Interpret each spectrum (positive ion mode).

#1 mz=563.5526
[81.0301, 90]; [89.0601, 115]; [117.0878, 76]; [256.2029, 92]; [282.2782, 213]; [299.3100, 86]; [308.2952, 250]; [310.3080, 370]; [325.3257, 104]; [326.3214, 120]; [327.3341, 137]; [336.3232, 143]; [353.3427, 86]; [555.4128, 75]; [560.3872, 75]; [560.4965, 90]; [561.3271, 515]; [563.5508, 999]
Fragments with one fitting formula: 89.0601 C4H9O2+. Possible markers: 89.0601 (polyethylene glycol unit). Formula: undetermined. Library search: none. It comes off at 577 s.

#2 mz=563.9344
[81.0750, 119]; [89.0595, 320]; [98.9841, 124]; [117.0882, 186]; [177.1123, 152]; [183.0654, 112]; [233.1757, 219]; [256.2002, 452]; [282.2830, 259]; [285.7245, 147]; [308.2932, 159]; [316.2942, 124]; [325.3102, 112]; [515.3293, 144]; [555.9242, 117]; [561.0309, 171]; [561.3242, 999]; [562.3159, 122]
Fragments with one fitting formula: 89.0595 C4H9O2+. Possible markers: 89.0595 (polyethylene glycol unit). Formula: undetermined. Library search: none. It comes off at 582 s.

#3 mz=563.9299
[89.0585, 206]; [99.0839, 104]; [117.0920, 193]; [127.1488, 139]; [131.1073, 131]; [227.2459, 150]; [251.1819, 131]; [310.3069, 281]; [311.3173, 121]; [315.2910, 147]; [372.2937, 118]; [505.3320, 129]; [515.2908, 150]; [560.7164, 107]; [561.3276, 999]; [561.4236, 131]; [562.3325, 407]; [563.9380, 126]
Fragments with one fitting formula: 131.1073 C7H15O2+, 127.1488 C9H19+, 89.0585 C4H9O2+. Possible markers: 89.0585 (polyethylene glycol unit). Formula: undetermined. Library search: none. It comes off at 583 s.

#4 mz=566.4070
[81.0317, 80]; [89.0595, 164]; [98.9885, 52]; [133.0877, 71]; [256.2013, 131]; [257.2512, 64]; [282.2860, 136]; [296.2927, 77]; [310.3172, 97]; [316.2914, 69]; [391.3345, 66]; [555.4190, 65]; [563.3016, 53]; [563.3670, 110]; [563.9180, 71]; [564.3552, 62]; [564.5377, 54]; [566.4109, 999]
Fragments with one fitting formula: 89.0595 C4H9O2+. Possible markers: 89.0595 (polyethylene glycol unit). Formula: undetermined. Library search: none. It comes off at 584 s.

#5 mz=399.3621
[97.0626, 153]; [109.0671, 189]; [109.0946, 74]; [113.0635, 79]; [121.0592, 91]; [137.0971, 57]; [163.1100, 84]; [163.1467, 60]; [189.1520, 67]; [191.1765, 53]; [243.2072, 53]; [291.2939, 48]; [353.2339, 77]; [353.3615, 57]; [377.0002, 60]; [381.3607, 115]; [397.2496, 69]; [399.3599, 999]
Composition C28H47O+; not identified further. A better scan would help confirm this. It comes off at 577 s.

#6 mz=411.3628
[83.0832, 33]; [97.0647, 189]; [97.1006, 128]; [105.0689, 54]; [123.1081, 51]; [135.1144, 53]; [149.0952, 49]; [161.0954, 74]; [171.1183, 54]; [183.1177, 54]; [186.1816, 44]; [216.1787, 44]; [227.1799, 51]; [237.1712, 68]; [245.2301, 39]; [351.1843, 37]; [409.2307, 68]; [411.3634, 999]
Ion formula probably C29H47O+. A better scan would help confirm this. (p = 0.86). It comes off at 580 s.
Possible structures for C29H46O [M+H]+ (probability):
Stigmasta-4,22-dien-3-one, CCC(C=CC(C)C1CCC2C3CCC4=CC(=O)CCC4(C)C3CCC12C)C(C)C, p=14%
CCC(=CCC(C)C)C(C)C1CCC2C3CCC4=CC(=O)CCC4(C)C3CCC12C, p=5%
C=C(CCC(C)C1CCC2C3CCC4=CC(=O)CCC4(C)C3CCC12C)C(C)(C)C, p=5%
Stigmasta-4,25-dien-3-one, C=C(C)C(CC)CCC(C)C1CCC2C3CCC4=CC(=O)CCC4(C)C3CCC12C, p=4%
C=C(C)C(C)(C)CCC(C)C1CCC2C3CCC4=CC(=O)CCC4(C)C3CCC12C, p=4%
not listed, p=68%
Peak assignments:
m/z 97.0647 C6H9O+
m/z 97.1006 C7H13+
m/z 105.0689 C8H9+
m/z 149.0952 C10H13O+
m/z 161.0954 C11H13O+
m/z 227.1799 C17H23+
m/z 411.3634 precursor

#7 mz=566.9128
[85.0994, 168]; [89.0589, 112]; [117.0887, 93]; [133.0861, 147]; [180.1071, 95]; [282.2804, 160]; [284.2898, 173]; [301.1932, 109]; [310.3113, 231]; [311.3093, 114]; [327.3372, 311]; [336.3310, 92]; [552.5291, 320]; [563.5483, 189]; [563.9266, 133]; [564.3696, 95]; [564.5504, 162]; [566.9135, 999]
Fragments with one fitting formula: 133.0861 C6H13O3+, 89.0589 C4H9O2+. Possible markers: 133.0861 (polyethylene glycol unit), 89.0589 (polyethylene glycol unit). Formula: undetermined. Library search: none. It comes off at 580 s.

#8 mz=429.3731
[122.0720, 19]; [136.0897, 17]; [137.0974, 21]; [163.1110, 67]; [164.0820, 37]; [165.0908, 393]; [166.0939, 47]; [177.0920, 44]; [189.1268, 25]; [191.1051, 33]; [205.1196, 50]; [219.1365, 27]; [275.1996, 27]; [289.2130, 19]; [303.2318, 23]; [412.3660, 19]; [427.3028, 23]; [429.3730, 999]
Ion C29H49O2+, likely [M+H]+ of C29H48O2; structure open. Class: Prenol lipids. (p = 0.73). It comes off at 582 s.
Possible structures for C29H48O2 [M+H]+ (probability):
C=C(C)CCCC(C)CCCC(C)CCCC1(C)CCc2c(C)c(O)c(C)c(C)c2O1, p=30%
Cc1c(C)c2c(c(C)c1O)CCC(C)(CCCC(C)CCCC(C)CCC1CC1C)O2, p=5%
not listed, p=65%
Peak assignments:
m/z 163.1110 C11H15O+
m/z 165.0908 C10H13O2+
m/z 189.1268 C13H17O+
m/z 191.1051 C12H15O2+
m/z 219.1365 C14H19O2+
m/z 275.1996 C18H27O2+
m/z 303.2318 C20H31O2+
m/z 429.3730 precursor

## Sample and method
Organism: Homo sapiens
Acquired on: maXis
Study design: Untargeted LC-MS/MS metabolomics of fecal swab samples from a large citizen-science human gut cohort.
Sample: material: feces; extract: 90% ethanol, resuspended in 50% methanol
Study: AmericanGut3K dataset
